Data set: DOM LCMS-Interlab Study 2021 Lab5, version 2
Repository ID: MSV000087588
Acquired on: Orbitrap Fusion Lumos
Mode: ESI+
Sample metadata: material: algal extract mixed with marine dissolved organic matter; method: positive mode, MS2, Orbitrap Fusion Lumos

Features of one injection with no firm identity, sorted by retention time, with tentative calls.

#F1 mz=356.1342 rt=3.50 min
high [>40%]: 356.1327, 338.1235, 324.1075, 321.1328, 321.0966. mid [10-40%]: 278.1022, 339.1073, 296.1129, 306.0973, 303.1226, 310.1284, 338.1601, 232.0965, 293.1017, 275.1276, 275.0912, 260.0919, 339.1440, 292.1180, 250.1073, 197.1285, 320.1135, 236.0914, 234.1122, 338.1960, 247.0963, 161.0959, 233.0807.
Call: Ion C16H22NO8+, likely [M+H]+ of C16H21NO8; structure open.
Fragment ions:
161.0959 C11H13O+ loss of C5H9NO7
232.0965 C13H14NO3+ loss of C3H8O5
233.0807 C13H13O4+ loss of C3H9NO4
234.1122 C13H16NO3+ loss of C3H6O5
236.0914 C12H14NO4+ loss of C4H8O4
247.0963 C14H15O4+ loss of C2H7NO4
250.1073 C13H16NO4+ loss of C3H6O4
260.0919 C14H14NO4+ loss of C2H8O4
275.0912 C15H15O5+ loss of CH7NO3
278.1022 C14H16NO5+ loss of C2H6O3
292.1180 C15H18NO5+ loss of CH2O2 + H2O
293.1017 C15H17O6+ loss of CH5NO2
296.1129 C14H18NO6+ loss of C2H4O2
306.0973 C15H16NO6+ loss of CH6O2
310.1284 C15H20NO6+ loss of CH2O2
321.0966 C16H17O7+ loss of H2O + NH3
324.1075 C15H18NO7+ loss of CH4O
338.1235 C16H20NO7+ loss of H2O
339.1073 C16H19O8+ loss of NH3
356.1327 C16H22NO8+ (precursor)

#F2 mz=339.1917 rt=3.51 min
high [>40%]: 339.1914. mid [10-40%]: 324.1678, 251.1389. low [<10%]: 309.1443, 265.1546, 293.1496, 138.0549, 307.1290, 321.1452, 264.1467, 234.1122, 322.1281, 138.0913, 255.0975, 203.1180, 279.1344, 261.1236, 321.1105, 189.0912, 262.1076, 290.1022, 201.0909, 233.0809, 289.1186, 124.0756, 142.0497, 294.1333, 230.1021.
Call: Best ion formula, uncertain: C17H27N2O5+.
Fragment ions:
138.0549 C7H8NO2+
234.1122 C13H16NO3+ loss of C4H11NO2
251.1389 C13H19N2O3+ loss of C4H8O2
265.1546 C14H21N2O3+ loss of C3H6O2
293.1496 C15H21N2O4+ loss of C2H6O
309.1443 C15H21N2O5+ loss of C2H6
324.1678 C16H24N2O5+•
339.1914 C17H27N2O5+ (precursor)

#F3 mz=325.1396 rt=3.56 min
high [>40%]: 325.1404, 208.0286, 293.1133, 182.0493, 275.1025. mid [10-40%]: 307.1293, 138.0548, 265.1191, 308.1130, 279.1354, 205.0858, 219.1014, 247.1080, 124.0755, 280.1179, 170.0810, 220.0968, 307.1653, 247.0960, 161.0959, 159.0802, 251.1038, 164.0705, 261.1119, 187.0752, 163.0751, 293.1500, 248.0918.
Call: Composition C15H21N2O6+; not identified further. A better scan would help confirm this.
Fragment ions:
124.0755 C7H10NO+
138.0548 C7H8NO2+ loss of C8H13NO4
159.0802 C11H11O+ loss of C4H10N2O5
161.0959 C11H13O+ loss of C4H8N2O5
163.0751 C10H11O2+ loss of C5H10N2O4
164.0705 C9H10NO2+ loss of C6H11NO4
170.0810 C8H12NO3+ loss of C7H9NO3
187.0752 C12H11O2+ loss of C3H10N2O4
205.0858 C12H13O3+ loss of C3H8N2O3
219.1014 C13H15O3+ loss of C2H6N2O3
220.0968 C12H14NO3+ loss of C3H7NO3
247.0960 C14H15O4+ loss of CH6N2O2
247.1080 C13H15N2O3+ loss of C2H6O3
248.0918 C13H14NO4+ loss of C2H7NO2
275.1025 C14H15N2O4+ loss of CH6O2
280.1179 C14H18NO5+ loss of CH3NO
293.1133 C14H17N2O5+ loss of CH4O
307.1293 C15H19N2O5+ loss of H2O
308.1130 C15H18NO6+ loss of NH3
325.1404 C15H21N2O6+ (precursor)

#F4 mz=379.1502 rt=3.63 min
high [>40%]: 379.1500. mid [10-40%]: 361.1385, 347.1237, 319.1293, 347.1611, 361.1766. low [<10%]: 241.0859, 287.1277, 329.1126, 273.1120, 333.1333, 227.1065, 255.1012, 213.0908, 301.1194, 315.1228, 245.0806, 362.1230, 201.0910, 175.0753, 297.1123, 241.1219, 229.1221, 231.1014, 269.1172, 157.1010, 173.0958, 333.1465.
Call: Best ion formula, uncertain: C18H23N2O7+. A better scan would help confirm this.
Fragment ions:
157.1010 C12H13+
173.0958 C12H13O+
175.0753 C11H11O2+
201.0910 C13H13O2+ loss of C5H10N2O5
213.0908 C14H13O2+ loss of C4H10N2O5
227.1065 C15H15O2+ loss of C3H8N2O5
229.1221 C15H17O2+ loss of C3H6N2O5
231.1014 C14H15O3+ loss of C4H8N2O4
241.0859 C15H13O3+ loss of C3H10N2O4
241.1219 C16H17O2+ loss of C2H6N2O5
245.0806 C14H13O4+ loss of C4H10N2O3
255.1012 C16H15O3+ loss of C2H8N2O4
269.1172 C17H17O3+ loss of CH6N2O4
273.1120 C16H17O4+ loss of C2H6N2O3
287.1277 C17H19O4+ loss of CH4N2O3
319.1293 C16H19N2O5+ loss of C2H4O2
329.1126 C17H17N2O5+ loss of CH6O2
347.1237 C17H19N2O6+ loss of CH4O
361.1385 C18H21N2O6+ loss of H2O
362.1230 C18H20NO7+ loss of NH3
379.1500 C18H23N2O7+ (precursor)

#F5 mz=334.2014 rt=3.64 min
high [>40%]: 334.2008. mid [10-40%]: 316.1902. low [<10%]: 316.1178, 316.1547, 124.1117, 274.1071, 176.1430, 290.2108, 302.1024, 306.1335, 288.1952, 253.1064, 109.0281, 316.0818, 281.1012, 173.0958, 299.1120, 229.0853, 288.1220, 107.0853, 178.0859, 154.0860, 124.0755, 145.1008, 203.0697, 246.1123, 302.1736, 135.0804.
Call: Ion C19H28NO4+, likely [M+H]+ of C19H27NO4; structure open.
Possible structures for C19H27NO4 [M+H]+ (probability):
Drotebanol, COc1ccc2c(c1OC)C13CCN(C)C(C2)C1(O)CCC(O)C3 (47%)
CC1CN2C(=O)C3CCCC4(O)C(O)CCC45C(=O)C1CC2C35C (4%)
O=C1CC2C3CCC4CCN5CCC4(C3CCC2(C(=O)O)C1)C5O (in silico) (3%)
other (46%)
Fragment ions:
107.0853 C8H11+
109.0281 C6H5O2+
124.0755 C7H10NO+
124.1117 C8H14N+
135.0804 C9H11O+ loss of C10H17NO3
145.1008 C11H13+ loss of C8H15NO4
154.0860 C8H12NO2+ loss of C11H16O2
173.0958 C12H13O+ loss of C7H15NO3
176.1430 C12H18N+ loss of C7H10O4
178.0859 C10H12NO2+ loss of C9H16O2
203.0697 C12H11O3+ loss of C7H17NO
246.1123 C14H16NO3+ loss of C5H12O
288.1952 C18H26NO2+ loss of CH2O2
290.2108 C18H28NO2+ loss of CO2
302.1736 C18H24NO3+ loss of CH4O
316.1902 C19H26NO3+ loss of H2O
334.2008 C19H28NO4+ (precursor)

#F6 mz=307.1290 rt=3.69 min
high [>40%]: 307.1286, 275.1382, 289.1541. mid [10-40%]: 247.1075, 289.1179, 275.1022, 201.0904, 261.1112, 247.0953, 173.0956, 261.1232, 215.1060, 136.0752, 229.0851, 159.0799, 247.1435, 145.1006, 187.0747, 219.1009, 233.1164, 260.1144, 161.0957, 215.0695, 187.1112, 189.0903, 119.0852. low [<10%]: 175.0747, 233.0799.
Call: Composition C15H19N2O5+; not identified further.
Fragment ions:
119.0852 C9H11+ loss of C6H8N2O5
136.0752 C8H10NO+ loss of C7H9NO4
145.1006 C11H13+ loss of C4H6N2O5
159.0799 C11H11O+ loss of C4H8N2O4
161.0957 C11H13O+ loss of C4H6N2O4
173.0956 C12H13O+ loss of C3H6N2O4
175.0747 C11H11O2+ loss of C4H8N2O3
187.0747 C12H11O2+ loss of C3H8N2O3
187.1112 C13H15O+ loss of C2H4N2O4
189.0903 C12H13O2+ loss of C3H6N2O3
201.0904 C13H13O2+ loss of C2H6N2O3
215.0695 C13H11O3+ loss of C2H8N2O2
215.1060 C14H15O2+ loss of CH4N2O3
219.1009 C13H15O3+ loss of C2H4N2O2
229.0851 C14H13O3+ loss of CH6N2O2
233.0799 C13H13O4+ loss of C2H6N2O
233.1164 C14H17O3+ loss of CH2N2O2
247.0953 C14H15O4+ loss of CH4N2O
247.1075 C13H15N2O3+ loss of C2H4O2
260.1144 C14H16N2O3+•
261.1232 C14H17N2O3+ loss of CH2O2
275.1022 C14H15N2O4+ loss of CH4O
289.1179 C15H17N2O4+ loss of H2O
307.1286 C15H19N2O5+ (precursor)

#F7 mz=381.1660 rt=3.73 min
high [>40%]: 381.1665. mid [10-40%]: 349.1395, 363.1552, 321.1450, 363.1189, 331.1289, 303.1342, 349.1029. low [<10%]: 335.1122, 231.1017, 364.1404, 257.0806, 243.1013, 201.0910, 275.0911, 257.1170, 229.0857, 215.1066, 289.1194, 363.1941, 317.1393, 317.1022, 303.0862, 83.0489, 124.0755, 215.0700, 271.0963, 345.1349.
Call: Ion C18H25N2O7+, likely [M+H]+ of C18H24N2O7; structure open. A better scan would help confirm this.
Fragment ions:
83.0489 C5H7O+
124.0755 C7H10NO+
201.0910 C13H13O2+ loss of C5H12N2O5
215.0700 C13H11O3+ loss of C5H14N2O4
215.1066 C14H15O2+ loss of C4H10N2O5
229.0857 C14H13O3+ loss of C4H12N2O4
231.1017 C14H15O3+ loss of C4H10N2O4
243.1013 C15H15O3+ loss of C3H10N2O4
257.0806 C15H13O4+ loss of C3H12N2O3
257.1170 C16H17O3+ loss of C2H8N2O4
271.0963 C16H15O4+ loss of C2H10N2O3
275.0911 C15H15O5+ loss of C3H10N2O2
303.0862 C16H15O6+ loss of C2H10N2O
303.1342 C16H19N2O4+ loss of C2H6O3
317.1022 C17H17O6+ loss of CH8N2O
321.1450 C16H21N2O5+ loss of C2H4O2
331.1289 C17H19N2O5+ loss of CH6O2
335.1122 C17H19O7+ loss of CH6N2
349.1395 C17H21N2O6+ loss of CH4O
363.1552 C18H23N2O6+ loss of H2O
381.1665 C18H25N2O7+ (precursor)

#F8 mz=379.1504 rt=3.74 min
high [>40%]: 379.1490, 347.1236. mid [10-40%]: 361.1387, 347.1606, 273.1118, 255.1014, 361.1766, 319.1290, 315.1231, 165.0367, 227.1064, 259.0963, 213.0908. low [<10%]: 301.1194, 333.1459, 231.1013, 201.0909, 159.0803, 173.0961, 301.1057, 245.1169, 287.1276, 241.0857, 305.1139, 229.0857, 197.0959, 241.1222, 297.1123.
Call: Best ion formula, uncertain: C18H23N2O7+.
Fragment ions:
159.0803 C11H11O+
173.0961 C12H13O+
197.0959 C14H13O+ loss of C4H10N2O6
201.0909 C13H13O2+ loss of C5H10N2O5
213.0908 C14H13O2+ loss of C4H10N2O5
227.1064 C15H15O2+ loss of C3H8N2O5
229.0857 C14H13O3+ loss of C4H10N2O4
231.1013 C14H15O3+ loss of C4H8N2O4
241.0857 C15H13O3+ loss of C3H10N2O4
241.1222 C16H17O2+ loss of C2H6N2O5
245.1169 C15H17O3+ loss of C3H6N2O4
255.1014 C16H15O3+ loss of C2H8N2O4
259.0963 C15H15O4+ loss of C3H8N2O3
273.1118 C16H17O4+ loss of C2H6N2O3
287.1276 C17H19O4+ loss of CH4N2O3
301.1057 C17H17O5+ loss of CH6N2O2
319.1290 C16H19N2O5+ loss of C2H4O2
347.1236 C17H19N2O6+ loss of CH4O
361.1387 C18H21N2O6+ loss of H2O
379.1490 C18H23N2O7+ (precursor)

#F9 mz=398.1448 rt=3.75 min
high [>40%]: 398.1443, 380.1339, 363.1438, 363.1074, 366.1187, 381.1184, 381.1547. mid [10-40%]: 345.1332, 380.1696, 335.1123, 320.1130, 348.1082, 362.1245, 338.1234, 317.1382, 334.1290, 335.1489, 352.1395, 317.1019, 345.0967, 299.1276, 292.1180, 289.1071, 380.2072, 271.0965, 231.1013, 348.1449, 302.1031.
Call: Best ion formula, uncertain: C18H24NO9+.
Fragment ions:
231.1013 C14H15O3+ loss of C4H9NO6
271.0965 C16H15O4+ loss of C2H9NO5
289.1071 C16H17O5+ loss of C2H7NO4
292.1180 C15H18NO5+ loss of C3H6O4
317.1019 C17H17O6+ loss of CH7NO3
320.1130 C16H18NO6+ loss of C2H6O3
335.1123 C17H19O7+ loss of CH5NO2
338.1234 C16H20NO7+ loss of C2H4O2
345.0967 C18H17O7+ loss of 2 H2O + NH3
348.1082 C17H18NO7+ loss of CH6O2
352.1395 C17H22NO7+ loss of CH2O2
363.1074 C18H19O8+ loss of H2O + NH3
366.1187 C17H20NO8+ loss of CH4O
380.1339 C18H22NO8+ loss of H2O
381.1184 C18H21O9+ loss of NH3
398.1443 C18H24NO9+ (precursor)

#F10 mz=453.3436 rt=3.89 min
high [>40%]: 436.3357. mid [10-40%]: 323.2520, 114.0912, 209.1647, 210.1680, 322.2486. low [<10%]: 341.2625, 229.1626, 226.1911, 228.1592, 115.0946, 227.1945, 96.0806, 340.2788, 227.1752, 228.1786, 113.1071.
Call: Best ion formula, uncertain: C24H45N4O4+. Some main peaks are unassigned, so the spectrum may be mixed.

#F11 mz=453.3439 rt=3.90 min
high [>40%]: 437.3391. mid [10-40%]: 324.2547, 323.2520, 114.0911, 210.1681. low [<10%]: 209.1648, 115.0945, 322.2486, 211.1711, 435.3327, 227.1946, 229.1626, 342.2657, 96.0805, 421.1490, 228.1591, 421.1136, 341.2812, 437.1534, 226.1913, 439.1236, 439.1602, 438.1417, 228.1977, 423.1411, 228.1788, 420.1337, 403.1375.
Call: Composition C24H45N4O4+; not identified further. A better scan would help confirm this. Some main peaks are unassigned, so the spectrum may be mixed.

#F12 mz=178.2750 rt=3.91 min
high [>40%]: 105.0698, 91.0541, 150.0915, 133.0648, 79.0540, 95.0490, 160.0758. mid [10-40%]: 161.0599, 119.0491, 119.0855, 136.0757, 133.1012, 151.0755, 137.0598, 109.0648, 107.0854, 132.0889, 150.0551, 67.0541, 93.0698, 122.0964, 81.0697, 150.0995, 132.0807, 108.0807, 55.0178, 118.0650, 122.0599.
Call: No annotation.

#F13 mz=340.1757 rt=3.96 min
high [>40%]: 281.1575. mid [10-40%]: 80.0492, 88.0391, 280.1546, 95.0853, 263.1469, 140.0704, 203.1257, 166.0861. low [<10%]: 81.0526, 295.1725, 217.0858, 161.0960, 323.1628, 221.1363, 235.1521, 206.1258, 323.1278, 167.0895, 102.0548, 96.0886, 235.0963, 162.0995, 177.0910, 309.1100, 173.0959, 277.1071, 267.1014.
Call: Composition C17H26NO6+; not identified further. A better scan would help confirm this.

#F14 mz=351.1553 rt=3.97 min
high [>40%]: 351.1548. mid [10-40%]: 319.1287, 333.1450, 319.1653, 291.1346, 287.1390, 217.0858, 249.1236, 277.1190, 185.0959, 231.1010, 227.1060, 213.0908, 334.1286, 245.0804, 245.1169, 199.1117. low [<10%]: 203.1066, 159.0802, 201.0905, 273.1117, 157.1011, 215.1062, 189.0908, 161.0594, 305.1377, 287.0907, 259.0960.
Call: Best ion formula, uncertain: C17H23N2O6+.
Fragment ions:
157.1011 C12H13+ loss of C5H10N2O6
159.0802 C11H11O+ loss of C6H12N2O5
161.0594 C10H9O2+ loss of C7H14N2O4
185.0959 C13H13O+ loss of C4H10N2O5
189.0908 C12H13O2+ loss of C5H10N2O4
199.1117 C14H15O+ loss of C3H8N2O5
201.0905 C13H13O2+ loss of C4H10N2O4
203.1066 C13H15O2+ loss of C4H8N2O4
213.0908 C14H13O2+ loss of C3H10N2O4
215.1062 C14H15O2+ loss of C3H8N2O4
217.0858 C13H13O3+ loss of C4H10N2O3
227.1060 C15H15O2+ loss of C2H8N2O4
231.1010 C14H15O3+ loss of C3H8N2O3
245.0804 C14H13O4+ loss of C3H10N2O2
245.1169 C15H17O3+ loss of C2H6N2O3
249.1236 C13H17N2O3+ loss of C4H6O3
259.0960 C15H15O4+ loss of C2H8N2O2
273.1117 C16H17O4+ loss of CH6N2O2
287.0907 C16H15O5+ loss of CH8N2O
287.1390 C16H19N2O3+ loss of CH2O2 + H2O
319.1287 C16H19N2O5+ loss of CH4O
334.1286 C17H20NO6+ loss of NH3
351.1548 C17H23N2O6+ (precursor)

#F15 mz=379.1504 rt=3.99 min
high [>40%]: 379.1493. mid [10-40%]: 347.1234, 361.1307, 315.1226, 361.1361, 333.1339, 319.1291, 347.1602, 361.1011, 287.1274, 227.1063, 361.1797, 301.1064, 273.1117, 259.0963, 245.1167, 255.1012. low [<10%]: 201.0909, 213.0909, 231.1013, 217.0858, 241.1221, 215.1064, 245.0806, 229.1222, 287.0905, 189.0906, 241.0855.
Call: Best ion formula, uncertain: C18H23N2O7+. This spectrum alone may not be enough to confirm it.
Fragment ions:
189.0906 C12H13O2+ loss of C6H10N2O5
201.0909 C13H13O2+ loss of C5H10N2O5
213.0909 C14H13O2+ loss of C4H10N2O5
215.1064 C14H15O2+ loss of C4H8N2O5
217.0858 C13H13O3+ loss of C5H10N2O4
227.1063 C15H15O2+ loss of C3H8N2O5
229.1222 C15H17O2+ loss of C3H6N2O5
231.1013 C14H15O3+ loss of C4H8N2O4
241.0855 C15H13O3+ loss of C3H10N2O4
241.1221 C16H17O2+ loss of C2H6N2O5
245.0806 C14H13O4+ loss of C4H10N2O3
245.1167 C15H17O3+ loss of C3H6N2O4
255.1012 C16H15O3+ loss of C2H8N2O4
259.0963 C15H15O4+ loss of C3H8N2O3
273.1117 C16H17O4+ loss of C2H6N2O3
287.0905 C16H15O5+ loss of C2H8N2O2
287.1274 C17H19O4+ loss of CH4N2O3
301.1064 C17H17O5+ loss of CH6N2O2
319.1291 C16H19N2O5+ loss of C2H4O2
347.1234 C17H19N2O6+ loss of CH4O
379.1493 C18H23N2O7+ (precursor)
